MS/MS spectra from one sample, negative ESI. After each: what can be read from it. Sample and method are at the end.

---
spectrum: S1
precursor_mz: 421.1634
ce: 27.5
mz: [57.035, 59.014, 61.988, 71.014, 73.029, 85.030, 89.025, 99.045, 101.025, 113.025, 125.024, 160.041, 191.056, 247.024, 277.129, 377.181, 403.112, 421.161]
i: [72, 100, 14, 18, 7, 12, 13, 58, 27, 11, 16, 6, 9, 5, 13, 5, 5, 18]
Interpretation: Fragments with one fitting formula: 125.024 C6H5O3-, 113.025 C5H5O3-, 101.025 C4H5O3-, 99.045 C5H7O2-, 89.025 C3H5O3-, 85.030 C4H5O2-, 73.029 C3H5O2-, 71.014 C3H3O2-, 59.014 C2H3O2-, 57.035 C3H5O-.

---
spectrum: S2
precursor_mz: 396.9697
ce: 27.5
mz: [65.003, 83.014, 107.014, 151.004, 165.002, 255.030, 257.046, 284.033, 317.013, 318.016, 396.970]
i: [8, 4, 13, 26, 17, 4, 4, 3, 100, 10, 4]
annotation: ["C4HO-", null, null, null, "C8H5O2S-", null, "C14H9O5-", null, "C15H9O6S- loss of SO3", null, "C15H9O9S2- (precursor)"]
Interpretation: Ion formula probably C15H9O9S2-. (p = 0.51).

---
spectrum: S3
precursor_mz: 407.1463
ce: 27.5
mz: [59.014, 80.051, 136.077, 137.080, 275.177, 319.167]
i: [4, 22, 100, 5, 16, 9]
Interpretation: Formula candidates: C19H23N2O8- 0.83. The first would be C19H24N2O8 as [M-H]-. Assuming C19H23N2O8-: assigned ions: 319.167 C17H23N2O4-, 275.177 C16H23N2O2-, 136.077 C8H10NO-, 80.051 C5H6N-, 59.014 C2H3O2-.

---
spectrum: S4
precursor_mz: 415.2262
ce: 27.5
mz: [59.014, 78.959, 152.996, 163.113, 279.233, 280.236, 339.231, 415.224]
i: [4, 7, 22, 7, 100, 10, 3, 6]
annotation: [null, "O3P-", "C3H6O5P-", "C11H15O-", "C18H31O2-", null, null, "C21H36O6P- (precursor)"]
Interpretation: Tentatively CPA(18:2(9Z,12Z)/0:0), CCCCCC=CCC=CCCCCCCCC(=O)OCC1COP(=O)(O)O1 or a related isomer (C21H37O6P, [M-H]-). (p = 0.68).
Ranked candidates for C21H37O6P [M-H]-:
- 0.68 CPA(18:2(9Z,12Z)/0:0), CCCCCC=CCC=CCCCCCCCC(=O)OCC1COP(=O)(O)O1
- 0.32 not listed

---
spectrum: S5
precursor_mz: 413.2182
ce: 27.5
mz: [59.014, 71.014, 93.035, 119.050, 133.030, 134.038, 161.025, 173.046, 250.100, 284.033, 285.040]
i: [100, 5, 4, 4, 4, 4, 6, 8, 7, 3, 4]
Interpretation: Formula candidates: C21H33O8- 0.83. Assuming C21H33O8-: assigned ions: 173.046 C7H9O5-, 161.025 C9H5O3-, 133.030 C8H5O2-, 71.014 C3H3O2-, 59.014 C2H3O2-.

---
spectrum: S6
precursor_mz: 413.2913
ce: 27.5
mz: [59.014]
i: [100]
annotation: ["C2H3O2-"]
Interpretation: Ion C23H41O6-, likely [M-H]- of C23H42O6; structure open. (p = 0.89).

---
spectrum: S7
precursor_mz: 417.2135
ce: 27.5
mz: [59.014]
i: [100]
annotation: ["C2H3O2-"]
Interpretation: Ion formula probably C20H33O9-. (p = 0.89).

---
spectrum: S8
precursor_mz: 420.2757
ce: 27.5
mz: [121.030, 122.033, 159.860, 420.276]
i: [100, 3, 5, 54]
annotation: ["C7H5O2-", null, null, "C24H38NO5- (precursor)"]
Interpretation: Ion formula probably C24H38NO5-. (p = 0.78).

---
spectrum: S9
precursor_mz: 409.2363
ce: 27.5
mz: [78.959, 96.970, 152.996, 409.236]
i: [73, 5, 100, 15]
annotation: ["O3P-", "H2O4P-", "C3H6O5P-", "C19H38O7P- (precursor)"]
Interpretation: Likely the lipid LPA 16:0 (C19H39O7P, [M-H]-). (p = 0.84).

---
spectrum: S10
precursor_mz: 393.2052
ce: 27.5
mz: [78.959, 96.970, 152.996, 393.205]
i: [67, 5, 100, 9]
annotation: ["O3P-", "H2O4P-", "C3H6O5P-", "C18H34O7P- (precursor)"]
Interpretation: A weak lead: LPA 15:1, C18H35O7P, [M-H]-. (p = 0.66).

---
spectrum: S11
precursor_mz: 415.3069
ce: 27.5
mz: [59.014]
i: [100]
annotation: ["C2H3O2-"]
Interpretation: Ion C23H43O6-, likely [M-H]- of C23H44O6; structure open. (p = 0.74).

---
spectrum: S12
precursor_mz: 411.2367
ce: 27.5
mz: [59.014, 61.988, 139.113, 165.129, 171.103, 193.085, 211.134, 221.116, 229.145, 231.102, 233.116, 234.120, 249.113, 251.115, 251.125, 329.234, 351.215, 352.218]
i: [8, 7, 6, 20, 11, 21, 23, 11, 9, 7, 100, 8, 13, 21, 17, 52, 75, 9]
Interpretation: Losses from the precursor: C2H4O2 to 351.215. Fragments with one fitting formula: 171.103 C9H15O3-, 165.129 C11H17O-, 59.014 C2H3O2-.

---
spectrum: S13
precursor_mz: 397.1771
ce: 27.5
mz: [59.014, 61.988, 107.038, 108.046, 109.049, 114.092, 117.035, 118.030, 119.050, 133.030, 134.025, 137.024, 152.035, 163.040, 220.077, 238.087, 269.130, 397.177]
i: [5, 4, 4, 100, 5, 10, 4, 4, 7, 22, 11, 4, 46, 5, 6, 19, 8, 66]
annotation: ["C2H3O2-", null, null, "C6H6NO-", null, "C6H12NO-", "C8H5O-", "C7H4NO-", "C8H7O-", "C8H5O2-", "C7H4NO2-", null, "C7H6NO3-", "C9H7O3-", "C15H10NO-", "C15H12NO2-", "C16H17N2O2-", "C22H25N2O5- (precursor)"]
Interpretation: Ion C22H25N2O5-, likely [M-H]- of C22H26N2O5; structure open. (p = 0.73).

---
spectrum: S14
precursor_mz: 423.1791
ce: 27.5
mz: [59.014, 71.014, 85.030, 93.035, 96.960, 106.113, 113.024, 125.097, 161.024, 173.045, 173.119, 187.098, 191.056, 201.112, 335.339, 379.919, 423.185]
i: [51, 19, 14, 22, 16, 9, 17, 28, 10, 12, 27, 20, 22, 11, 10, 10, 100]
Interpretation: Fragments with one fitting formula: 173.119 C9H17O3-, 125.097 C8H13O-, 113.024 C5H5O3-, 93.035 C6H5O-, 85.030 C4H5O2-, 71.014 C3H3O2-, 59.014 C2H3O2-. Commonly read as 113.024 (hexuronic acid or hexose fragment), 93.035 (phenolate), though other structures fit.

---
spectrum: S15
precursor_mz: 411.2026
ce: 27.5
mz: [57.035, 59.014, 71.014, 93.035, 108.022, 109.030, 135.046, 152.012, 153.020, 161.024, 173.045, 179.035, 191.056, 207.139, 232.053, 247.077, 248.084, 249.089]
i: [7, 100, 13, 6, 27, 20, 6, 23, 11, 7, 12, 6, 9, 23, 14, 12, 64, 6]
annotation: ["C3H5O-", "C2H3O2-", "C3H3O2-", "C6H5O-", "C6H4O2-•", "C6H5O2-", "C8H7O2-", "C7H4O4-•", "C7H5O4-", "C9H5O3-", "C7H9O5-", "C9H7O4-", "C7H11O6-", "C13H19O2-", null, null, null, null]
Interpretation: Ion formula probably C21H31O8-. (p = 0.79).

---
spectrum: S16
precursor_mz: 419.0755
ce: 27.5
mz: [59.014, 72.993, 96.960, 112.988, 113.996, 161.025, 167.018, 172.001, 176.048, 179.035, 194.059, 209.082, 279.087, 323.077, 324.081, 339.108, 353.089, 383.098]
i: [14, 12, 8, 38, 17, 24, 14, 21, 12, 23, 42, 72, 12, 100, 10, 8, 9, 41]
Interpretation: Losses from the precursor: HCl to 383.098. Fragments with one fitting formula: 72.993 C2HO3-, 59.014 C2H3O2-. Formula candidates: C17H20ClO10- 0.14.

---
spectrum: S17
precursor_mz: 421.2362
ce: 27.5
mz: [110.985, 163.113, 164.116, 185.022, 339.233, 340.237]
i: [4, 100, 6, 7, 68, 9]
annotation: [null, "C11H15O-", null, "C4H10O6P-", null, null]
Interpretation: Ion formula probably C20H38O7P-. This spectrum alone may not be enough to confirm it. (p = 0.72).
Ranked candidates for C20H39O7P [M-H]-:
- 0.11 CCCCCCC=CCCCCCCCC(=O)OCC(O)COP(=O)(O)OC (in silico)
- 0.89 not listed

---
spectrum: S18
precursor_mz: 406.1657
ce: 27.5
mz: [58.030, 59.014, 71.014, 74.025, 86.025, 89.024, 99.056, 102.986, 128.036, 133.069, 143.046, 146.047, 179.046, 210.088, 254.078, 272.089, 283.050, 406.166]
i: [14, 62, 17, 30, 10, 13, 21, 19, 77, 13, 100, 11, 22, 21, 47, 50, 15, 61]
annotation: ["C2H4NO-", "C2H3O2-", "C3H3O2-", "C2H4NO2-", "C3H4NO2-", "C3H5O3-", "C4H7N2O-", "C3H3O2S-", "C5H6NO3-", "C6H13OS-", "C5H7N2O3-", "C5H8NO4-", "C8H7N2O3-", "C9H12N3O3-", "C10H12N3O5-", "C10H14N3O6-", null, "C16H28N3O7S- (precursor)"]
Interpretation: Tentatively CCCCCC(O)SCC(NC(=O)CCC(N)C(=O)O)C(=O)NCC(=O)O or a related isomer (C16H29N3O7S, [M-H]-). (p = 0.52).

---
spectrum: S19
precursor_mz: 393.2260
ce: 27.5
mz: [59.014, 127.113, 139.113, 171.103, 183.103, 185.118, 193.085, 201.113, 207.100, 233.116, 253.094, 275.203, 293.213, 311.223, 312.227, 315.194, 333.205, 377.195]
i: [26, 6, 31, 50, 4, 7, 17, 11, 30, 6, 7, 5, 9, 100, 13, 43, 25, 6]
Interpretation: Losses from the precursor: C2H4O2 to 333.205. Fragments with one fitting formula: 171.103 C9H15O3-, 139.113 C9H15O-, 127.113 C8H15O-, 59.014 C2H3O2-.

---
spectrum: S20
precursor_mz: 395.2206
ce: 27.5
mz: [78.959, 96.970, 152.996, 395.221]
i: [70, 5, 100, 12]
annotation: ["O3P-", "H2O4P-", "C3H6O5P-", "C18H36O7P- (precursor)"]
Interpretation: Likely the lipid LPA 15:0 (C18H37O7P, [M-H]-). (p = 0.88).

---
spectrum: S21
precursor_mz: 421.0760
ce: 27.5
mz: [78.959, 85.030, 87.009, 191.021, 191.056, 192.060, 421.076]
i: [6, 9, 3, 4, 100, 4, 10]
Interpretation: Fragments with one fitting formula: 85.030 C4H5O2-. Formula candidates: C13H18N4O10P- 0.12.

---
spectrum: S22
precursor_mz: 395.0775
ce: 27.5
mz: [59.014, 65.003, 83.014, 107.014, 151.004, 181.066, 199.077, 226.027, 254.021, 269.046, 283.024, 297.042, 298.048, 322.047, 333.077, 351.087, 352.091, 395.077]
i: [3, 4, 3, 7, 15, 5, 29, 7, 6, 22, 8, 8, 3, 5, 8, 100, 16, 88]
annotation: [null, "C4HO-", null, null, null, "C13H9O-", "C13H11O2-", null, null, "C15H9O5-", null, "C16H9O6- loss of C5H6O2", null, null, "C20H13O5- loss of CH2O3", "C20H15O6- loss of CO2", null, "C21H15O8- (precursor)"]
Interpretation: Ion C21H15O8-, likely [M-H]- of C21H16O8; structure open. (p = 0.79).

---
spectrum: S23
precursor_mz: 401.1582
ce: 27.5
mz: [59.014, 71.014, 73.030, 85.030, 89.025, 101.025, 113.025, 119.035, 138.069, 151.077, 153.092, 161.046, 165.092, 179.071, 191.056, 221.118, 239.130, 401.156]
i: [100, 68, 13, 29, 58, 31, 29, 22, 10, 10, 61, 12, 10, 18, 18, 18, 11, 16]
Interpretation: Formula candidates: C15H30O10P- 0.67. Assuming C15H30O10P-: fragment formulas: 239.130 C13H19O4-, 191.056 C7H11O6-, 179.071 C10H11O3-, 165.092 C10H13O2-, 161.046 C6H9O5-, 153.092 C9H13O2-, 151.077 C9H11O2-, 119.035 C4H7O4-, 113.025 C5H5O3-, 101.025 C4H5O3-, 89.025 C3H5O3-, 85.030 C4H5O2-, 73.030 C3H5O2-, 71.014 C3H3O2-, 59.014 C2H3O2-.

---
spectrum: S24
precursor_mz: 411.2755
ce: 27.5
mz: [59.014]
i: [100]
annotation: ["C2H3O2-"]
Interpretation: Ion C23H39O6-, likely [M-H]- of C23H40O6; structure open. (p = 0.83).

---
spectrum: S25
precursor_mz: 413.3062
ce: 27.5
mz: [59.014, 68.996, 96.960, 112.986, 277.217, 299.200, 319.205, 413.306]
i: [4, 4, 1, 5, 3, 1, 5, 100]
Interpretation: Ion formula probably C27H41O3-.

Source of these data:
Organism listed for the study: Juncus setchuensis
Acquired on: Q Exactive
Dataset: Reference metabolome of Juncus setchuensis, several tissues, redundant spectra removed
